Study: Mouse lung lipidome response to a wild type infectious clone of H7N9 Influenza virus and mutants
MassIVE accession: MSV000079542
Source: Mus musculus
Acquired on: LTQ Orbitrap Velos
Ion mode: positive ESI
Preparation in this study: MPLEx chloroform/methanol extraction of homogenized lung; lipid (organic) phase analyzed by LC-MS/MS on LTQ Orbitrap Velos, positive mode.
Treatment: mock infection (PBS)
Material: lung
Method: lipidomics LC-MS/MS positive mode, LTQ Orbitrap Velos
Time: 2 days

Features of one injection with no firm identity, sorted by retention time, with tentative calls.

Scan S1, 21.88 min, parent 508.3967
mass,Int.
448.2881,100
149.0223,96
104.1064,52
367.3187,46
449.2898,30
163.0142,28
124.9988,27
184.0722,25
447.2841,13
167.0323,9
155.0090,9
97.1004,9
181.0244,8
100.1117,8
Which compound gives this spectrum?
Low-mass fragments fit 104.1064 C5H14NO+, 100.1117 C6H14N+, 97.1004 C7H13+. Commonly read as 104.1064 (choline), though other structures fit.

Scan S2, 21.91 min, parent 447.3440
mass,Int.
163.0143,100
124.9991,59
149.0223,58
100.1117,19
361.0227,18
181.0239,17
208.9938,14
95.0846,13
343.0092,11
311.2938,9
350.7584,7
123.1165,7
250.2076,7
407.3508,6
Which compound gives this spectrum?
Low-mass fragments fit 123.1165 C9H15+, 100.1117 C6H14N+, 95.0846 C7H11+.

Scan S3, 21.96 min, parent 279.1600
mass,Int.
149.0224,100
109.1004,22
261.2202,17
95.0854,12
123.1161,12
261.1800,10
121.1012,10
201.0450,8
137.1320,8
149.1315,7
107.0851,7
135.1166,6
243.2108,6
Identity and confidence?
Tentative formulas, best first: C13H27O4S+ (score 0.67, explains 74%). The first would be C13H26O4S as [M+H]+. If C13H27O4S+: main product ions: 149.1315 C11H17+, 137.1320 C10H17+, 135.1166 C10H15+, 123.1161 C9H15+, 121.1012 C9H13+, 109.1004 C8H13+, 107.0851 C8H11+, 95.0854 C7H11+.

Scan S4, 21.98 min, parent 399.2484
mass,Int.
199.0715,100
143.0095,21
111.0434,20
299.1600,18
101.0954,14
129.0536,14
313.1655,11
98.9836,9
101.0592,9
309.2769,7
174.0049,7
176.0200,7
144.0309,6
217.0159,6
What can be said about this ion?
[M+H]+ of C18H39O7P; probably Tri(butoxyethyl)phosphate, CCCCOCCOP(=O)(OCCOCCCC)OCCOCCCC or a near isomer. Likely class: Organic phosphoric acids and derivatives. (p = 0.86).
Peak formulas, by exact mass: 98.9836 H4O4P+; 101.0592 C5H9O2+; 101.0954 C6H13O+; 111.0434 C6H7O2+; 129.0536 C6H9O3+; 143.0095 C2H8O5P+; 199.0715 C6H16O5P+; 299.1600 C12H28O6P+
Ranked candidates for C18H39O7P [M+H]+: Tri(butoxyethyl)phosphate, CCCCOCCOP(=O)(OCCOCCCC)OCCOCCCC (0.43); other (0.57)

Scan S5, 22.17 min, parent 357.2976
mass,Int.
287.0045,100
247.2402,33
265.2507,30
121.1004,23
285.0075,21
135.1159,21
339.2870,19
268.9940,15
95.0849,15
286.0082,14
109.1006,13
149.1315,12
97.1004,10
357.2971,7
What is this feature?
The ion is C21H41O4+. Likely class: Glycerolipids. (p = 0.99).
Peak formulas, by exact mass: 95.0849 C7H11+; 97.1004 C7H13+; 109.1006 C8H13+; 121.1004 C9H13+; 135.1159 C10H15+; 149.1315 C11H17+; 247.2402 C18H31+; 265.2507 C18H33O+ loss of C3H8O3; 339.2870 C21H39O3+ loss of H2O; 357.2971 C21H41O4+ (precursor)

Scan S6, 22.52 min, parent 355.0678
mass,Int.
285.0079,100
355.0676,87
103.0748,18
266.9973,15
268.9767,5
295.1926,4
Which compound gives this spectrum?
Likely siloxane background ion. (p = 0.95)

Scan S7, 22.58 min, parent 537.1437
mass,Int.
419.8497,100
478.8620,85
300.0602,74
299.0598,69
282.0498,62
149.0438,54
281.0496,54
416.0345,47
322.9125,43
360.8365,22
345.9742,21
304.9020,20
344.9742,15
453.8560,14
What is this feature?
Low-mass fragments fit 149.0438 C5H9O5+.

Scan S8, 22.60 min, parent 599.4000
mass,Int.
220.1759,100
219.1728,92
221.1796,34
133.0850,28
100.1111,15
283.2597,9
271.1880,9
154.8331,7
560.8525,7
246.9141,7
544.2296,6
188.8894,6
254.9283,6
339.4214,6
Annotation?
Low-mass fragments fit 133.0850 C6H13O3+, 100.1111 C6H14N+. Commonly read as 133.0850 (polyethylene glycol unit), though other structures fit.
